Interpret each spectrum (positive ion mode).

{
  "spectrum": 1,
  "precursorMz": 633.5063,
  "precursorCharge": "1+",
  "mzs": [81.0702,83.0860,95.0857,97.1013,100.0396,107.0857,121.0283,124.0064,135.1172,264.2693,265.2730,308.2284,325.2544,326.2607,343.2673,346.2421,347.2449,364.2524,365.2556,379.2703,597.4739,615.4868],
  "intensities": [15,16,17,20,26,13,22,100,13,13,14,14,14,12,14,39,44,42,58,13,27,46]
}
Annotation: Tentative composition C34H69N2O8+. Elutes at 527 s.

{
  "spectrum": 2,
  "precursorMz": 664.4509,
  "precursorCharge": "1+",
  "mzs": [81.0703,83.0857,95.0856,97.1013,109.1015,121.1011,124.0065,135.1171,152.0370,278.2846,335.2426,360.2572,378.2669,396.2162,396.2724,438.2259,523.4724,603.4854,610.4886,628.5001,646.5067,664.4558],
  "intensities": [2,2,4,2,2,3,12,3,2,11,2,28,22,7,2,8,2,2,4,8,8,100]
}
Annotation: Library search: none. Formula: undetermined. Small ions: 135.1171 C10H15+, 109.1015 C8H13+, 97.1013 C7H13+, 95.0856 C7H11+, 83.0857 C6H11+, 81.0703 C6H9+. Elutes at 516 s.

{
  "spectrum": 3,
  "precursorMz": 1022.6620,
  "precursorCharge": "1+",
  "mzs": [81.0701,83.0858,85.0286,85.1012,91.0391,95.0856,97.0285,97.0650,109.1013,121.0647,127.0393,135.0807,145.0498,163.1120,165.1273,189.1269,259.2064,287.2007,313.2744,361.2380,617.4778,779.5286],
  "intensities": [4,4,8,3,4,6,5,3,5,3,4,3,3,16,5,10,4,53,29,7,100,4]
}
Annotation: Tentative composition C52H96NO18+. Elutes at 517 s.
Peaks:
  81.0701 C6H9+
  83.0858 C6H11+
  85.0286 C4H5O2+
  95.0856 C7H11+
  97.0285 C5H5O2+
  109.1013 C8H13+
  127.0393 C6H7O3+
  163.1120 C11H15O+
  165.1273 C11H17O+
  189.1269 C13H17O+
  259.2064 C18H27O+
  287.2007 C19H27O2+
  313.2744 C19H37O3+
  361.2380 C22H33O4+
  617.4778 C38H65O6+

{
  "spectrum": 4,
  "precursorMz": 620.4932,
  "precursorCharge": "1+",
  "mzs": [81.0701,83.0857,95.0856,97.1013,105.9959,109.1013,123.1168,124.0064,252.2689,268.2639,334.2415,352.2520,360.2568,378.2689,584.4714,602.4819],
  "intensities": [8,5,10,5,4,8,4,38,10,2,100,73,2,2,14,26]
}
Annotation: [M+H]+ of C34H69NO6S; a weak lead is Sulfobacin A, CC(C)CCCCCCCCCCCC(O)CC(=O)NC(CS(=O)(=O)O)C(O)CCCCCCCCCCCC(C)C or something close to it. Class: Fatty Acyls. Elutes at 509 s.
Ranked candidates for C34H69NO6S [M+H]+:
  Sulfobacin A, CC(C)CCCCCCCCCCCC(O)CC(=O)NC(CS(=O)(=O)O)C(O)CCCCCCCCCCCC(C)C: 0.54
  CCCCCCCCCCCCCCCC(O)C(=O)NC(CS(=O)(=O)O)C(O)CCCCCCCCCCCCCC: 0.09
  other: 0.37
Peaks:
  81.0701 C6H9+
  83.0857 C6H11+
  95.0856 C7H11+
  97.1013 C7H13+
  109.1013 C8H13+
  124.0064 C2H6NO3S+
  252.2689 C17H34N+
  334.2415 C17H36NO3S+
  352.2520 C17H38NO4S+
  584.4714 C34H66NO4S+ (2 H2O lost)
  602.4819 C34H68NO5S+ (H2O lost)

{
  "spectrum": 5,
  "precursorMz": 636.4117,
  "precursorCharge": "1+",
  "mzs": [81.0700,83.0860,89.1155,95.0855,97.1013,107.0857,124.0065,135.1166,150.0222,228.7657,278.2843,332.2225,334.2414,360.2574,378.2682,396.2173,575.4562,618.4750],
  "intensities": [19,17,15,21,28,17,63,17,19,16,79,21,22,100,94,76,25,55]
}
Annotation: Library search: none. Formula: undetermined. Small ions: 135.1166 C10H15+, 107.0857 C8H11+, 97.1013 C7H13+, 95.0855 C7H11+, 83.0860 C6H11+, 81.0700 C6H9+. Elutes at 505 s.

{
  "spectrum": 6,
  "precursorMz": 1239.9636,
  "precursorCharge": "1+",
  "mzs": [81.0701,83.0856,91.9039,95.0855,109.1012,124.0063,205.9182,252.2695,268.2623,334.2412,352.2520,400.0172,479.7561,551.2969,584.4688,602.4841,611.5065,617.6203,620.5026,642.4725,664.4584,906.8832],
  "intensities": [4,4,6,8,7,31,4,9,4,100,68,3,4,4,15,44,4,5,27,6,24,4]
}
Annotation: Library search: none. Formula: undetermined. Small ions: 109.1012 C8H13+, 95.0855 C7H11+. Elutes at 524 s.

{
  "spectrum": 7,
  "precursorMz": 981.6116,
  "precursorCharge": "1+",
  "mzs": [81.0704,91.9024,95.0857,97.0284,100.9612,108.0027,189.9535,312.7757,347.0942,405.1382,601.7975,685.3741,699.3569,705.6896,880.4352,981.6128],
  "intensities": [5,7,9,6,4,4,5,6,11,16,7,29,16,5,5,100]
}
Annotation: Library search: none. Formula: undetermined. Small ions: 97.0284 C5H5O2+, 95.0857 C7H11+, 81.0704 C6H9+. Elutes at 539 s.

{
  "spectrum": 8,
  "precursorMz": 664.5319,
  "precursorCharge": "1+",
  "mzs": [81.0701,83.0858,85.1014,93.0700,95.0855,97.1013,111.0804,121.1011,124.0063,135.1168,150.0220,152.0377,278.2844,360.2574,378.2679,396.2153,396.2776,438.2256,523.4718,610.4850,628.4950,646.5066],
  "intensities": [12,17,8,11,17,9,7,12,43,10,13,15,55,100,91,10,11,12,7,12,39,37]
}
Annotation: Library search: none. Formula: undetermined. Small ions: 135.1168 C10H15+, 111.0804 C7H11O+, 97.1013 C7H13+, 95.0855 C7H11+, 93.0700 C7H9+, 85.1014 C6H13+, 83.0858 C6H11+, 81.0701 C6H9+. Elutes at 510 s.

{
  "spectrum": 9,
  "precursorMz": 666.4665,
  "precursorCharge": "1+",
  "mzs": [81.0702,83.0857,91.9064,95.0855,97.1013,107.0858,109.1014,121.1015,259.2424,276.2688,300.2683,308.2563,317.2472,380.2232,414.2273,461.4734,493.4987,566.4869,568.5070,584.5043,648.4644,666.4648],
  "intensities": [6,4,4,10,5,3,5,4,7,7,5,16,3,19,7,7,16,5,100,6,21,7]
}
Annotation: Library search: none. Formula: undetermined. Small ions: 109.1014 C8H13+, 95.0855 C7H11+, 81.0702 C6H9+. Elutes at 535 s.

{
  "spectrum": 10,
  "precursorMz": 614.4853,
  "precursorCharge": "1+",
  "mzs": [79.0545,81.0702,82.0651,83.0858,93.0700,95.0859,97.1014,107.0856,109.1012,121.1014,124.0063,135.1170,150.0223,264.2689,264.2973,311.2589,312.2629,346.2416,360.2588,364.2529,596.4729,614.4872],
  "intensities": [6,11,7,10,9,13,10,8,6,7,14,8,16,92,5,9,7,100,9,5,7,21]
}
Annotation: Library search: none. Formula: undetermined. Small ions: 135.1170 C10H15+, 109.1012 C8H13+, 107.0856 C8H11+, 97.1014 C7H13+, 95.0859 C7H11+, 93.0700 C7H9+, 83.0858 C6H11+, 82.0651 C5H8N+, 81.0702 C6H9+, 79.0545 C6H7+. Elutes at 534 s.

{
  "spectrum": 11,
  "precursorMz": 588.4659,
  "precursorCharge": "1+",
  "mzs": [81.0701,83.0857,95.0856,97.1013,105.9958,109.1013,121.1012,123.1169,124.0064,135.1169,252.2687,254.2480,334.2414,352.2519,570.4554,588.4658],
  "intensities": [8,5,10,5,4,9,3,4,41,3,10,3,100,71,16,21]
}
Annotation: [M+H]+ of C33H65NO5S; a weak lead is CCCCCCC=CCCCCCCCC(=O)NC(CS(=O)(=O)O)C(O)CCCCCCCCCCCCCC or something close to it. Class: Fatty Acyls. Elutes at 528 s.
Ranked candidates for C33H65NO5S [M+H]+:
  CCCCCCC=CCCCCCCCC(=O)NC(CS(=O)(=O)O)C(O)CCCCCCCCCCCCCC: 0.58
  other: 0.42
Peaks:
  81.0701 C6H9+
  83.0857 C6H11+
  95.0856 C7H11+
  97.1013 C7H13+
  109.1013 C8H13+
  124.0064 C2H6NO3S+
  252.2687 C17H34N+
  334.2414 C17H36NO3S+
  352.2519 C17H38NO4S+
  570.4554 C33H64NO4S+ (H2O lost)
  588.4658 precursor

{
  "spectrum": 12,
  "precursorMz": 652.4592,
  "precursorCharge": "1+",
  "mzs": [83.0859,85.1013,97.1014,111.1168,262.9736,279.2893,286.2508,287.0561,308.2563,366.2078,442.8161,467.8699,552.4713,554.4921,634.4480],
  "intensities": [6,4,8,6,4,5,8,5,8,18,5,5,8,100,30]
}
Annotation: Ion C35H67NNaO6S+, likely [M+Na]+ of C35H67NO6S; structure open. Class: Fatty Acyls. This ion alone may not settle the call. Elutes at 513 s.
Peaks:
  83.0859 C6H11+
  85.1013 C6H13+
  97.1014 C7H13+
  111.1168 C8H15+
  286.2508 C18H33NNa+
  308.2563 C17H35NNaO2+
  366.2078 C18H33NNaO3S+
  554.4921 C35H65NNaO2+ (H2O4S lost)
  634.4480 C35H65NNaO5S+ (H2O lost)

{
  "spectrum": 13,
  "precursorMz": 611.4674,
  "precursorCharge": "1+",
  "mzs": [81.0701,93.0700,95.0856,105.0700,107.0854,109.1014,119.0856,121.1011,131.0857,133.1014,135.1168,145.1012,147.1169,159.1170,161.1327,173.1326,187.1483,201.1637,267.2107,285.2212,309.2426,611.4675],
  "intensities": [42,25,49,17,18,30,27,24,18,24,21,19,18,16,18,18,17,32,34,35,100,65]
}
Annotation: Ion C39H63O5+, likely [M+H]+ of C39H62O5; structure open. Class: Glycerolipids. Elutes at 496 s.
Peaks:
  81.0701 C6H9+
  93.0700 C7H9+
  95.0856 C7H11+
  105.0700 C8H9+
  107.0854 C8H11+
  109.1014 C8H13+
  119.0856 C9H11+
  131.0857 C10H11+
  133.1014 C10H13+
  135.1168 C10H15+
  145.1012 C11H13+
  147.1169 C11H15+
  159.1170 C12H15+
  161.1327 C12H17+
  173.1326 C13H17+
  187.1483 C14H19+
  201.1637 C15H21+
  267.2107 C20H27+
  285.2212 C20H29O+
  309.2426 C19H33O3+
  611.4675 precursor

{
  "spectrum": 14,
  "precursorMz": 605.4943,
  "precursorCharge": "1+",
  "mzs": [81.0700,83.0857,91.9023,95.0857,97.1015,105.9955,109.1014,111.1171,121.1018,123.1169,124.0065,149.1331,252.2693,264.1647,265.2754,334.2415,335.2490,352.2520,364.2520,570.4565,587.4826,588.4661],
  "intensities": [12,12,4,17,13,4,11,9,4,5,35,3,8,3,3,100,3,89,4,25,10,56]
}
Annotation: Tentative composition C33H69N2O5S+. Elutes at 527 s.
Peaks:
  81.0700 C6H9+
  83.0857 C6H11+
  95.0857 C7H11+
  97.1015 C7H13+
  105.9955 C2H4NO2S+
  109.1014 C8H13+
  111.1171 C8H15+
  124.0065 C2H6NO3S+
  252.2693 C17H34N+
  334.2415 C17H36NO3S+
  352.2520 C17H38NO4S+
  364.2520 C18H38NO4S+
  570.4565 C33H64NO4S+ (H2O + NH3 lost)
  587.4826 C33H67N2O4S+ (H2O lost)
  588.4661 C33H66NO5S+ (NH3 lost)

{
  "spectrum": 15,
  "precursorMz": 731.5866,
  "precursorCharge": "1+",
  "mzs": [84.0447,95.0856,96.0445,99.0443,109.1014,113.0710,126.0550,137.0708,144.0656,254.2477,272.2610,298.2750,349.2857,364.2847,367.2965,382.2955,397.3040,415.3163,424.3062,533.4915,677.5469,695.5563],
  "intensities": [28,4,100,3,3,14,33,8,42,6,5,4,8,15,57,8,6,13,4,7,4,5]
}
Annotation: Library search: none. Formula: undetermined. Small ions: 144.0656 C6H10NO3+, 137.0708 C7H9N2O+, 126.0550 C6H8NO2+, 113.0710 C5H9N2O+, 96.0445 C5H6NO+, 84.0447 C4H6NO+. Often a marker: 84.0447 (glutamate or glutamine fragment); isomers are possible. Elutes at 504 s.

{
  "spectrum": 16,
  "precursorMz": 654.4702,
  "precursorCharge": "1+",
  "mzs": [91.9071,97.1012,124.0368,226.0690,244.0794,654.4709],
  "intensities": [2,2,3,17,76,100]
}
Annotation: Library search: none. Formula candidates: C33H69NO9P+ (score 0.21, explains 57%). Elutes at 495 s.

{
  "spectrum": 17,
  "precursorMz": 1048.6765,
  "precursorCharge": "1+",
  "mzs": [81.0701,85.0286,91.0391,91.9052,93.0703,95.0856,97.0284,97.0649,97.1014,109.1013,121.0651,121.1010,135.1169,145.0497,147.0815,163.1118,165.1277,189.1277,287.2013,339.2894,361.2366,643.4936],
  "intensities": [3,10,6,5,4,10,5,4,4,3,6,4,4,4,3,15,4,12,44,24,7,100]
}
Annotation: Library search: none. Formula: undetermined. Small ions: 163.1118 C11H15O+, 121.0651 C8H9O+, 95.0856 C7H11+, 91.0391 C3H7O3+, 85.0286 C4H5O2+. Elutes at 527 s.

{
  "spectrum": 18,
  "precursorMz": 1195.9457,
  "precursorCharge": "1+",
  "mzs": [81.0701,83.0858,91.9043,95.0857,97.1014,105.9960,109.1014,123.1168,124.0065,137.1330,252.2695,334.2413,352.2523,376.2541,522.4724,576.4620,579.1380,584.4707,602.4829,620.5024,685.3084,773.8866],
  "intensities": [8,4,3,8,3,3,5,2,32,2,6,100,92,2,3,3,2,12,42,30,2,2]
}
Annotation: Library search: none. Formula: undetermined. Small ions: 109.1014 C8H13+, 95.0857 C7H11+, 81.0701 C6H9+. Elutes at 521 s.

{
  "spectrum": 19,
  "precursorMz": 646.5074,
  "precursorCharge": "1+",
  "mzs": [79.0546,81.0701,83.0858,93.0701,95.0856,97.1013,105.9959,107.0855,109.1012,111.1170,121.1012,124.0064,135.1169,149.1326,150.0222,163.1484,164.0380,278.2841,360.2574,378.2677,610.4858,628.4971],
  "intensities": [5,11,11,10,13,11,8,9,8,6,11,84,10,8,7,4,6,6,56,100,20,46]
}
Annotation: Ion C36H72NO6S+, likely [M+H]+ of C36H71NO6S; structure open. Elutes at 535 s.
Ranked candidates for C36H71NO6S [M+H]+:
  CC(C)CCCCCCCCCCCC=CC(O)C(CS(=O)(=O)O)NC(=O)CC(O)CCCCCCCCCCCC(C)C (in silico): 0.15
  CCCCCCCCCCCCCCC=CC(O)C(CS(=O)(=O)O)NC(=O)C(O)CCCCCCCCCCCCCCC: 0.05
  other: 0.80
Peaks:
  79.0546 C6H7+
  81.0701 C6H9+
  83.0858 C6H11+
  93.0701 C7H9+
  95.0856 C7H11+
  97.1013 C7H13+
  105.9959 C2H4NO2S+
  107.0855 C8H11+
  109.1012 C8H13+
  111.1170 C8H15+
  124.0064 C2H6NO3S+
  135.1169 C10H15+
  149.1326 C11H17+
  150.0222 C4H8NO3S+
  163.1484 C12H19+
  164.0380 C5H10NO3S+
  278.2841 C19H36N+
  360.2574 C19H38NO3S+
  378.2677 C19H40NO4S+
  610.4858 C36H68NO4S+ (2 H2O lost)
  628.4971 C36H70NO5S+ (H2O lost)

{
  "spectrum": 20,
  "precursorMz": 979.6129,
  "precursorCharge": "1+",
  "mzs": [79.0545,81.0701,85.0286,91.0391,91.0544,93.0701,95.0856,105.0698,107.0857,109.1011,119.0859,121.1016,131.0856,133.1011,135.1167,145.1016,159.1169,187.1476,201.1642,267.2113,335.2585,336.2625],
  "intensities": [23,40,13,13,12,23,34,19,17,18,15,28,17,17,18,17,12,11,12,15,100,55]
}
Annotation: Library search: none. Formula: undetermined. Small ions: 159.1169 C12H15+, 145.1016 C11H13+, 135.1167 C10H15+, 133.1011 C10H13+, 131.0856 C10H11+, 119.0859 C9H11+, 109.1011 C8H13+, 107.0857 C8H11+, 105.0698 C8H9+, 95.0856 C7H11+, 93.0701 C7H9+, 91.0544 C7H7+, 91.0391 C3H7O3+, 85.0286 C4H5O2+, 81.0701 C6H9+, 79.0545 C6H7+. Elutes at 512 s.

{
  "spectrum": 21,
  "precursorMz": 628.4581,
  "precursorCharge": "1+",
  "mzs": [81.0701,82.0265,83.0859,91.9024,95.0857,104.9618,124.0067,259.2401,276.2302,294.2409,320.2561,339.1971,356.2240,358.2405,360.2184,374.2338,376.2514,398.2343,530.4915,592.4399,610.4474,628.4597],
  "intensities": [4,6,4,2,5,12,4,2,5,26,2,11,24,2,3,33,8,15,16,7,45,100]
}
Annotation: Tentative composition C33H67NNaO6S+. Elutes at 503 s.
Peaks:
  81.0701 C6H9+
  82.0265 C2H5NNaO+
  83.0859 C6H11+
  95.0857 C7H11+
  104.9618 H2NaO3S+
  124.0067 C2H6NO3S+
  276.2302 C16H31NNaO+
  294.2409 C16H33NNaO2+
  320.2561 C18H35NNaO2+
  356.2240 C17H35NNaO3S+
  358.2405 C19H36NO3S+
  360.2184 C16H35NNaO4S+
  374.2338 C17H37NNaO4S+
  376.2514 C19H38NO4S+
  398.2343 C19H37NNaO4S+
  530.4915 C33H65NNaO2+ (H2O4S lost)
  610.4474 C33H65NNaO5S+ (H2O lost)
  628.4597 precursor

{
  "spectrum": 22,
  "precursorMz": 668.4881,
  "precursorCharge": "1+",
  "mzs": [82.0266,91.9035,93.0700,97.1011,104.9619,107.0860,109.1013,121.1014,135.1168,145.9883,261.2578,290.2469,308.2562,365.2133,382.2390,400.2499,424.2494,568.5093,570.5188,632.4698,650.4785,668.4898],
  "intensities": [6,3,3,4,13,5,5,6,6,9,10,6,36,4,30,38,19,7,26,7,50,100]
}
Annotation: Tentative composition C36H71NNaO6S+. This ion alone may not settle the call. Elutes at 537 s.
Peaks:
  82.0266 C2H5NNaO+
  93.0700 C7H9+
  97.1011 C7H13+
  104.9619 H2NaO3S+
  107.0860 C8H11+
  109.1013 C8H13+
  135.1168 C10H15+
  145.9883 C2H5NNaO3S+
  261.2578 C19H33+
  290.2469 C17H33NNaO+
  308.2562 C17H35NNaO2+
  365.2133 C19H34NaO3S+
  382.2390 C19H37NNaO3S+
  400.2499 C19H39NNaO4S+
  424.2494 C21H39NNaO4S+
  650.4785 C36H69NNaO5S+ (H2O lost)
  668.4898 precursor

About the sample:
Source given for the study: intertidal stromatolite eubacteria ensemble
Instrument: Q Exactive
Study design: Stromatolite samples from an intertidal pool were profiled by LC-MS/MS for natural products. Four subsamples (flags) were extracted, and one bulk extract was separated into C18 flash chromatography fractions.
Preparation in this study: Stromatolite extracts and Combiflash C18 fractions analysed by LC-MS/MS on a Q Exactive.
Setting: intertidal pool
Data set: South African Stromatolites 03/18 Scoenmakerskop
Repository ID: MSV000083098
